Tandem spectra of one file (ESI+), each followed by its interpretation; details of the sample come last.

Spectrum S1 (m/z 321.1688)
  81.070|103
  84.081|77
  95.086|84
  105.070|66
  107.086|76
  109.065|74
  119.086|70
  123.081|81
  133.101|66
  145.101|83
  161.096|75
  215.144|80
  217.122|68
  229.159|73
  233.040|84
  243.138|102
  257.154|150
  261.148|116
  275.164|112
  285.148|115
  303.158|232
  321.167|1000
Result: Losses from the precursor: H2O to 303.158, 2 H2O to 285.148, C2H4O2 to 261.148, CH2O2 + H2O to 257.154. By mass alone: 145.101 C11H13+, 133.101 C10H13+, 123.081 C8H11O+, 119.086 C9H11+, 109.065 C7H9O+, 107.086 C8H11+, 105.070 C8H9+, 95.086 C7H11+, 84.081 C5H10N+, 81.070 C6H9+. Possible markers: 84.081 (lysine or pipecolate immonium). No formula scored well. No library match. RT = 6.7 min

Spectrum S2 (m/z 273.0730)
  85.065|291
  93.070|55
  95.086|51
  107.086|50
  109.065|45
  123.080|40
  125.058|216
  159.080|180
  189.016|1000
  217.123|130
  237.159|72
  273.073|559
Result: Tentative formulas, best first: C8H18O8P+ (49% of fragment height); C13H14NaO5+ (80% of fragment height). The first would be C8H17O8P as [M+H]+. Under C8H18O8P+: fragment formulas: 189.016 C3H10O7P+, 123.080 C8H11O+, 109.065 C7H9O+, 107.086 C8H11+, 95.086 C7H11+, 93.070 C7H9+, 85.065 C5H9O+. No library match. RT = 5.8 min

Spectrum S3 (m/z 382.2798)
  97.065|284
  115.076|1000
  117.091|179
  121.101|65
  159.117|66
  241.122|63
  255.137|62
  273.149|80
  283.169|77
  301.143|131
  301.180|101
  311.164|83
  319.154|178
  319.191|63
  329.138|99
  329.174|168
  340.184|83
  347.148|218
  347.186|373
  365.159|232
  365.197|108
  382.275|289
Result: Likely formula C18H36O7 ([M+NH4]+, ion C18H40NO7+). RT = 6.5 min

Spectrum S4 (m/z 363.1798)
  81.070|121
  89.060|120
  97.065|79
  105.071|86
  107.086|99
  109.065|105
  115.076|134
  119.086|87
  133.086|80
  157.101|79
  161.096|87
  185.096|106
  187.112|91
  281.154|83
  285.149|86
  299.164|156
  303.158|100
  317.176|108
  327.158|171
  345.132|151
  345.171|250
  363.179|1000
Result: Likely formula C20H26O6 ([M+H]+, ion C20H27O6+). Estimated probability 0.80. RT = 6.0 min.
Annotated peaks: 81.070 C6H9+ | 89.060 C4H9O2+ | 97.065 C6H9O+ | 105.071 C8H9+ | 107.086 C8H11+ | 109.065 C7H9O+ | 115.076 C6H11O2+ | 119.086 C9H11+ | 133.086 C6H13O3+ | 157.101 C12H13+ | 161.096 C11H13O+ | 185.096 C13H13O+ | 187.112 C13H15O+ | 281.154 C19H21O2+ loss of CH6O4 | 285.149 C18H21O3+ loss of C2H6O3 | 299.164 C19H23O3+ loss of CH2O2 + H2O | 317.176 C19H25O4+ loss of CH2O2 | 345.171 C20H25O5+ loss of H2O | 363.179 C20H27O6+ (precursor)

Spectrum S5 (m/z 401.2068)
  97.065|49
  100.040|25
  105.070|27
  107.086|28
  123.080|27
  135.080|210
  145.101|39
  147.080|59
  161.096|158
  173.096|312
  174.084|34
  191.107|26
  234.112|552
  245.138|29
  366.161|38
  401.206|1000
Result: Likely formula C22H28N2O5 ([M+H]+, ion C22H29N2O5+). Estimated probability 0.84. RT = 6.2 min.
Annotated peaks: 97.065 C6H9O+ | 100.040 C4H6NO2+ | 105.070 C8H9+ | 107.086 C8H11+ | 123.080 C8H11O+ | 135.080 C9H11O+ | 145.101 C11H13+ | 147.080 C10H11O+ | 161.096 C11H13O+ | 173.096 C12H13O+ | 191.107 C12H15O2+ | 234.112 C13H16NO3+ | 245.138 C12H21O5+ | 401.206 C22H29N2O5+ (precursor)
Candidates for C22H28N2O5 [M+H]+, with the chance of each: 20% CC(Cc1ccc(OCC2CNC(=O)O2)cc1)NCC(O)COc1ccccc1 (in silico) | 80% none of these

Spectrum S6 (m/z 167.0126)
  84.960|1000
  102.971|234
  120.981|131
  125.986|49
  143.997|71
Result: Likely inorganic or metal-containing ion. Estimated probability 0.80. RT = 6.7 min

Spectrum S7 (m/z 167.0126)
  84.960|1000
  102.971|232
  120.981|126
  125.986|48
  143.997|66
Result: Likely inorganic or metal-containing ion. Estimated probability 0.80. RT = 6.0 min

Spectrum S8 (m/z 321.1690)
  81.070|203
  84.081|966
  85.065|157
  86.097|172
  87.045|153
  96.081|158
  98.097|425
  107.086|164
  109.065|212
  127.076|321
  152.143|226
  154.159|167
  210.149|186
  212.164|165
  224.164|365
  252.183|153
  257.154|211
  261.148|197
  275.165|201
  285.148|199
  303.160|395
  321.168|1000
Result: Losses from the precursor: H2O to 303.160, 2 H2O to 285.148, CH2O2 to 275.165, CH2O2 + H2O to 257.154. By mass alone: 154.159 C10H20N+, 152.143 C10H18N+, 127.076 C7H11O2+, 109.065 C7H9O+, 107.086 C8H11+, 98.097 C6H12N+, 96.081 C6H10N+, 87.045 C4H7O2+, 86.097 C5H12N+, 85.065 C5H9O+, 84.081 C5H10N+, 81.070 C6H9+. Possible markers: 86.097 (leucine or isoleucine immonium), 84.081 (lysine or pipecolate immonium). No formula scored well. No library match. RT = 6.2 min

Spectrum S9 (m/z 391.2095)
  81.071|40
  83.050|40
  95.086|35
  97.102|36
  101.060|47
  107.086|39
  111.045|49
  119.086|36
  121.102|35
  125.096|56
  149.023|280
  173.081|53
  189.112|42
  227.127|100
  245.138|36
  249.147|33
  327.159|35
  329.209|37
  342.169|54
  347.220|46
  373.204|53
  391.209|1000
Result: Ion formula probably C20H32NaO6+. This ion alone may not settle the call. Estimated probability 0.75. RT = 6.5 min.
Annotated peaks: 81.071 C6H9+ | 83.050 C5H7O+ | 95.086 C7H11+ | 97.102 C7H13+ | 101.060 C5H9O2+ | 107.086 C8H11+ | 111.045 C6H7O2+ | 119.086 C9H11+ | 121.102 C9H13+ | 125.096 C8H13O+ | 149.023 C8H5O3+ | 173.081 C8H13O4+ | 189.112 C9H17O4+ | 227.127 C10H20NaO4+ | 245.138 C12H21O5+ | 249.147 C13H22NaO3+ | 329.209 C19H30NaO3+ loss of CH2O3 | 347.220 C19H32NaO4+ loss of CO2 | 391.209 C20H32NaO6+ (precursor)

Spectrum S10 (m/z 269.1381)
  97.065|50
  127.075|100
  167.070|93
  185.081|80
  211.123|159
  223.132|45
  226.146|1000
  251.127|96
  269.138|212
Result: Composition C14H21O5+; not identified further. This scan alone may not settle the call. Much of the strong signal is not assigned to this ion. RT = 6.7 min

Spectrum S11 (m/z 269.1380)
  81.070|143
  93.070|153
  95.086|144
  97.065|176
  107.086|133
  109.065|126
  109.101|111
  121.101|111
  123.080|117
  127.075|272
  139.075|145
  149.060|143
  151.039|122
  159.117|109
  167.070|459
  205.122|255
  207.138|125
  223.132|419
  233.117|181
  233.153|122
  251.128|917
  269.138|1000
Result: Likely formula C14H20O5 ([M+H]+, ion C14H21O5+). Estimated probability 0.85. RT = 6.2 min.
Annotated peaks: 81.070 C6H9+ | 93.070 C7H9+ | 95.086 C7H11+ | 97.065 C6H9O+ | 107.086 C8H11+ | 109.065 C7H9O+ | 109.101 C8H13+ | 121.101 C9H13+ | 123.080 C8H11O+ | 127.075 C7H11O2+ | 139.075 C8H11O2+ | 149.060 C9H9O2+ | 151.039 C8H7O3+ | 159.117 C12H15+ | 167.070 C9H11O3+ | 205.122 C13H17O2+ loss of CH2O2 + H2O | 207.138 C13H19O2+ loss of CH2O3 | 223.132 C13H19O3+ loss of CH2O2 | 233.117 C14H17O3+ loss of 2 H2O | 251.128 C14H19O4+ loss of H2O | 269.138 C14H21O5+ (precursor)

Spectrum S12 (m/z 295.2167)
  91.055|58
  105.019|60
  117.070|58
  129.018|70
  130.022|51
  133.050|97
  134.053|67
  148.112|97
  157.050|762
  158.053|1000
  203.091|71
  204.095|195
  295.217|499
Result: Composition C20H27N2+; not identified further. This scan alone may not settle the call. Much of the strong signal is not assigned to this ion. RT = 6.7 min

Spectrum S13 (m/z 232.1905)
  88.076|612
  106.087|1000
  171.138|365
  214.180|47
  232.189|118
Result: [M+H]+ of C12H25NO3, probably N,N-bis(2-hydroxyethyl)octanamide, CCCCCCCC(=O)N(CCO)CCO. Estimated probability 0.78. RT = 6.3 min.
Annotated peaks: 88.076 C4H10NO+ | 106.087 C4H12NO2+ | 171.138 C10H19O2+ loss of C2H7NO | 214.180 C12H24NO2+ loss of H2O | 232.189 C12H26NO3+ (precursor)
Candidates for C12H25NO3 [M+H]+, with the chance of each: 78% N,N-bis(2-hydroxyethyl)octanamide, CCCCCCCC(=O)N(CCO)CCO | 22% none of these

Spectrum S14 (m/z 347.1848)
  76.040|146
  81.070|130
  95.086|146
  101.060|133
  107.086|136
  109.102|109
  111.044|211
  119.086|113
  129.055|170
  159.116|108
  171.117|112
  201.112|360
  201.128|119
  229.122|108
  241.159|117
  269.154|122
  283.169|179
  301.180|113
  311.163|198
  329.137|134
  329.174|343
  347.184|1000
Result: Losses from the precursor: H2O to 329.174, CH2O2 to 301.180, CH2O2 + H2O to 283.169, C6H10O4 to 201.128. By mass alone: 129.055 C6H9O3+, 119.086 C9H11+, 111.044 C6H7O2+, 109.102 C8H13+, 107.086 C8H11+, 101.060 C5H9O2+, 95.086 C7H11+, 81.070 C6H9+, 76.040 C2H6NO2+. No formula scored well. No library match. RT = 6.6 min

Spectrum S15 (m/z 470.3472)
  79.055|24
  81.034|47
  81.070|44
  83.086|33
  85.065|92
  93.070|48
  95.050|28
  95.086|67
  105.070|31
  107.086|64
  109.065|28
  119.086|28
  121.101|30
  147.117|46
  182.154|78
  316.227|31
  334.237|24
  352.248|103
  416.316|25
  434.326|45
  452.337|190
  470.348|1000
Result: Tentatively CCCCC(O)C(O)C=CC=C(CCCCC1NC(C)CCCC1CC(=O)O)CC(O)CO or a related isomer (C26H47NO6, [M+H]+). Estimated probability 0.51. RT = 6.1 min.
Annotated peaks: 79.055 C6H7+ | 81.034 C5H5O+ | 81.070 C6H9+ | 83.086 C6H11+ | 85.065 C5H9O+ | 93.070 C7H9+ | 95.050 C6H7O+ | 95.086 C7H11+ | 105.070 C8H9+ | 107.086 C8H11+ | 109.065 C7H9O+ | 119.086 C9H11+ | 121.101 C9H13+ | 147.117 C11H15+ | 182.154 C11H20NO+ | 352.248 C20H34NO4+ | 416.316 C26H42NO3+ loss of 3 H2O | 434.326 C26H44NO4+ loss of 2 H2O | 452.337 C26H46NO5+ loss of H2O | 470.348 C26H48NO6+ (precursor)
Candidates for C26H47NO6 [M+H]+, with the chance of each: 34% CCCCC(O)C(O)C=CC=C(CCCCC1NC(C)CCCC1CC(=O)O)CC(O)CO | 66% none of these

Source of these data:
Source given for the study: environmental samples
MS platform: Q Exactive
Preparation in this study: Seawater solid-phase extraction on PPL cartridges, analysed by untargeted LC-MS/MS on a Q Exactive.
Material: coastal sea water DOM
Extract: PPL solid-phase extraction
Project: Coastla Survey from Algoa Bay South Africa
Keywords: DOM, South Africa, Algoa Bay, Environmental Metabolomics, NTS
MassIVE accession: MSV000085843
